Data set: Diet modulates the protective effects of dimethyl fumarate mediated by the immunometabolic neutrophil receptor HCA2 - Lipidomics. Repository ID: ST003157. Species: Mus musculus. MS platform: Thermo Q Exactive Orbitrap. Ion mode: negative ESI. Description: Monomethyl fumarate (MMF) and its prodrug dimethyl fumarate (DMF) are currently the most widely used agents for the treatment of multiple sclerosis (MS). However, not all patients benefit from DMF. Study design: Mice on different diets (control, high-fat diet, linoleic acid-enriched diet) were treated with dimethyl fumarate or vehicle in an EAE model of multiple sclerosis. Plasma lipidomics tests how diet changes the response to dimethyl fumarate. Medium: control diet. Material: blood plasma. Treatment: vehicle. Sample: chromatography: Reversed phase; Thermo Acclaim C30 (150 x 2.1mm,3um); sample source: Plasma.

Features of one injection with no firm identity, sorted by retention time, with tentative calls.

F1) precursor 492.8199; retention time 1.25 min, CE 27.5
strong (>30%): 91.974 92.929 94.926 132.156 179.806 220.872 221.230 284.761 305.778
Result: Reads as inorganic or metal-containing ion.

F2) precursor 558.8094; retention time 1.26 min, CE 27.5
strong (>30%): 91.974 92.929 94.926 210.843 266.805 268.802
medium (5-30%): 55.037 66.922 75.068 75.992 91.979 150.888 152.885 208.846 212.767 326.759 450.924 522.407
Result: Reads as inorganic or metal-containing ion. The spectrum may be mixed.

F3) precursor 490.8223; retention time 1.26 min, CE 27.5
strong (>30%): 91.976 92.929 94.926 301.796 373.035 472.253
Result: Reads as inorganic or metal-containing ion.

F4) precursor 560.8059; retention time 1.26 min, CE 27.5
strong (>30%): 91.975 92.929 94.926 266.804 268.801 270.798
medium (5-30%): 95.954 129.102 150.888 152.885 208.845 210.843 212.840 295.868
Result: Reads as inorganic or metal-containing ion. The spectrum may be mixed.

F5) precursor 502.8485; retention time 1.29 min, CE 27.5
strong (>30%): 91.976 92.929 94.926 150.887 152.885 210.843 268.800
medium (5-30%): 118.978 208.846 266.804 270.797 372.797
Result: Reads as inorganic or metal-containing ion. The spectrum may be mixed.

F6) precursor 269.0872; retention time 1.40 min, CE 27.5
strong (>30%): 89.025 [C3H5O3-]
Result: Ion formula probably C9H17O9-.

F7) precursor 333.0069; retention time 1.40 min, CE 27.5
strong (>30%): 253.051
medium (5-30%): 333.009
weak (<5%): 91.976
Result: Precursor loses SO3 to 253.051. Candidate ion formulas, none certain: C15H9O7S- (score 0.27, explains 52%).

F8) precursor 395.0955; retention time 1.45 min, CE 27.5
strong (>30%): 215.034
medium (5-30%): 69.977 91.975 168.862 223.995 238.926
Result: Precursor loses C6H12O6 to 215.034. Candidate ion formulas, none certain: C11H24O13P- (score 0.27, explains 68%).
